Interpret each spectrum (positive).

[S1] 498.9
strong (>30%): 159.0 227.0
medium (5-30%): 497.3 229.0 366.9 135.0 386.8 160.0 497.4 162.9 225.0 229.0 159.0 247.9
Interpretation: Likely inorganic or metal-containing ion. A better scan would help confirm this. Eluted at 10.4 min.

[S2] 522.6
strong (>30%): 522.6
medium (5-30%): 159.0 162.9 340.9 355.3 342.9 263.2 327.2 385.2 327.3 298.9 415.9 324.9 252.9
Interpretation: Likely inorganic or metal-containing ion. Eluted at 10.0 min.

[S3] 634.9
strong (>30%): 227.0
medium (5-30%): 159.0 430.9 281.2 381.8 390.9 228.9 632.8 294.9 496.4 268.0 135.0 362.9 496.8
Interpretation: Likely inorganic or metal-containing ion. Eluted at 9.4 min.

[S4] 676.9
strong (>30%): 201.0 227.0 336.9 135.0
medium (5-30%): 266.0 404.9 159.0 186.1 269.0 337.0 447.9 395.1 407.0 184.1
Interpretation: Likely inorganic or metal-containing ion. Eluted at 10.4 min.

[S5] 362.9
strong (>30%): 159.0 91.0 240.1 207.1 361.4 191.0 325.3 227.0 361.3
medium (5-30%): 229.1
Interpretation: Likely inorganic or metal-containing ion. A better scan would help confirm this. Eluted at 10.4 min.

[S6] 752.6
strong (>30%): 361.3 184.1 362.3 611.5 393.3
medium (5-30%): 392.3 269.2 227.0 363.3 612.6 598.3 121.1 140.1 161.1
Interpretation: Best ion formula, uncertain: C43H79NO7P+. Eluted at 9.8 min.

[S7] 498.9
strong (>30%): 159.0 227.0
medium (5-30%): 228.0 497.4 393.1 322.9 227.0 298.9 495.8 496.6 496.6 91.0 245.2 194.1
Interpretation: Likely inorganic or metal-containing ion. Eluted at 10.4 min.

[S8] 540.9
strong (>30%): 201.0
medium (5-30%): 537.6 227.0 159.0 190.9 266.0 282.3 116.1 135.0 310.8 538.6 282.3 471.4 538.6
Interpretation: Likely inorganic or metal-containing ion. Eluted at 10.0 min.

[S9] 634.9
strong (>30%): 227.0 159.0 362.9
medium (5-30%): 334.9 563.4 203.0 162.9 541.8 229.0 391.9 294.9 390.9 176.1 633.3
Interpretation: Likely inorganic or metal-containing ion. Eluted at 9.5 min.

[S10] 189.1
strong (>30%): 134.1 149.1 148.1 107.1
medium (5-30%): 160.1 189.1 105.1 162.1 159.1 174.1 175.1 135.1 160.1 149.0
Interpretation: The ion is C12H17N2+. A better scan would help confirm this. Eluted at 9.5 min.

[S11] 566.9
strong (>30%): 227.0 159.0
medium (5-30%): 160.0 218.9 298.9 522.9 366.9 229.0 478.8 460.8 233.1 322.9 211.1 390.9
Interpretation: Likely inorganic or metal-containing ion. Eluted at 9.8 min.

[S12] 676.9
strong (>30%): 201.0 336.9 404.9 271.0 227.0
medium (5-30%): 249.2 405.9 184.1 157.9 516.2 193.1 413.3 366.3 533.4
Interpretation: Likely inorganic or metal-containing ion. Eluted at 10.2 min.

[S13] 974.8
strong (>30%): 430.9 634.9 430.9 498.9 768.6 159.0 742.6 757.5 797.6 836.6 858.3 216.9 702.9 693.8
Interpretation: Best ion formula, uncertain: C63H108NO6+. A better scan would help confirm this. Eluted at 10.4 min.

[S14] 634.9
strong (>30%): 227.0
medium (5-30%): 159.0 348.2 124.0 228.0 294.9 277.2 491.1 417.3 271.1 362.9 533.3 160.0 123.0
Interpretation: Likely inorganic or metal-containing ion. A better scan would help confirm this. Eluted at 9.6 min.

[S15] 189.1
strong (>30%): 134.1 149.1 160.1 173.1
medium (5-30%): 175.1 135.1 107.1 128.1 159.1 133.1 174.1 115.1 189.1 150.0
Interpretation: The ion is C12H17N2+. A better scan would help confirm this. Eluted at 10.2 min.

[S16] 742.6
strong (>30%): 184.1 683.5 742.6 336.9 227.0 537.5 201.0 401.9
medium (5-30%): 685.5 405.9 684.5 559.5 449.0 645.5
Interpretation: Best ion formula, uncertain: C42H81NO7P+. A better scan would help confirm this. Eluted at 10.5 min.

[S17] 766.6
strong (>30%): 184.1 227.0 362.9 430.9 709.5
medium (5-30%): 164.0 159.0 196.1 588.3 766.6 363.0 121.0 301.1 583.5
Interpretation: Best ion formula, uncertain: C44H81NO7P+. A better scan would help confirm this. Eluted at 9.7 min.

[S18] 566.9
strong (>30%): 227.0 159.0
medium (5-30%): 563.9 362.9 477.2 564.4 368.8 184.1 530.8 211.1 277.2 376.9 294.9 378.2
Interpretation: Likely inorganic or metal-containing ion. Eluted at 9.3 min.

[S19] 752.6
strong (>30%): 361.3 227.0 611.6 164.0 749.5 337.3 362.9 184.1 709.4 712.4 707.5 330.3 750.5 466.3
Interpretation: The ion is C43H79NO7P+. A better scan would help confirm this. Eluted at 10.1 min.

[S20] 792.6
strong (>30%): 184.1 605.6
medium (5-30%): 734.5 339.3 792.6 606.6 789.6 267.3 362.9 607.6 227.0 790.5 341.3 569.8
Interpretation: Best ion formula, uncertain: C46H83NO7P+. A better scan would help confirm this. Eluted at 9.9 min.

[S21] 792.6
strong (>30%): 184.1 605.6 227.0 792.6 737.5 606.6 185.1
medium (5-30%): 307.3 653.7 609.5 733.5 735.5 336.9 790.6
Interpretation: Best ion formula, uncertain: C46H83NO7P+. A better scan would help confirm this. Eluted at 10.1 min.

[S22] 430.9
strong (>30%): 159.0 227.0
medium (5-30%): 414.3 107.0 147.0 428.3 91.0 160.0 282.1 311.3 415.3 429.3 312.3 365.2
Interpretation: Likely inorganic or metal-containing ion. A better scan would help confirm this. Eluted at 10.3 min.

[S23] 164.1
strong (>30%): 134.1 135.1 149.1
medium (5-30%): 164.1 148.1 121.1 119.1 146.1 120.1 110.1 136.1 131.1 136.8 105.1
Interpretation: C11H18N+; most likely C11H17N as [M+H]+. No structure assigned. Eluted at 9.8 min.

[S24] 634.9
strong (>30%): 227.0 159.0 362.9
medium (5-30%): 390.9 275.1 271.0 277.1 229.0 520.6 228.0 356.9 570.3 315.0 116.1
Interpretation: Likely inorganic or metal-containing ion. Eluted at 9.4 min.

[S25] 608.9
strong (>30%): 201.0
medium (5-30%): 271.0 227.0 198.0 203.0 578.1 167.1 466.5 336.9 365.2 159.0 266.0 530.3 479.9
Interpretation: Likely inorganic or metal-containing ion. Eluted at 10.1 min.

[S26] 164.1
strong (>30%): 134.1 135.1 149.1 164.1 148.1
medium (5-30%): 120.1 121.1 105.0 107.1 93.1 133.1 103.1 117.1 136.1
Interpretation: The ion is C11H18N+. A better scan would help confirm this. Eluted at 10.3 min.

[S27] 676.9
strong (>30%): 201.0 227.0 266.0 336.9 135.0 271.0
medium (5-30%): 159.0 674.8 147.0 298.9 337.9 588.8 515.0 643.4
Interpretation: Likely inorganic or metal-containing ion. Eluted at 10.5 min.

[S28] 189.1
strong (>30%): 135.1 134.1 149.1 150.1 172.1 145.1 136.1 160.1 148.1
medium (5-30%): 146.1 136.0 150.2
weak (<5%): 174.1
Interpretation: The ion is C12H17N2+. A better scan would help confirm this. Eluted at 9.7 min.

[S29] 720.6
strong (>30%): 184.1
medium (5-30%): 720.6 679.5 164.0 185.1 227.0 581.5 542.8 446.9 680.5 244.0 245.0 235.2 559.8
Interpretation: Likely the lipid PC O-32:0 (C40H82NO7P, [M+H]+). A better scan would help confirm this. Eluted at 10.0 min.

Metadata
Organism or sample type: Homo sapiens
Instrument: maXis
Preparation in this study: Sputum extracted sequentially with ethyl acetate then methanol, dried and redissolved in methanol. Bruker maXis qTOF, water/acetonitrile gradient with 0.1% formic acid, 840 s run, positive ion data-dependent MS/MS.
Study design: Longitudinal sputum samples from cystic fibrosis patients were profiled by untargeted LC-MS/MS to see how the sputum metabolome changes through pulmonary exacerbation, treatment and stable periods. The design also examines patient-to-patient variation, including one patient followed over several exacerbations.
Clinical group: cystic fibrosis
Method: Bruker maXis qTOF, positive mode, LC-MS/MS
Extract: ethyl acetate then methanol
Material: sputum
Data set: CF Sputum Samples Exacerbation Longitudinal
Tags: cystic fibrosis, sputum
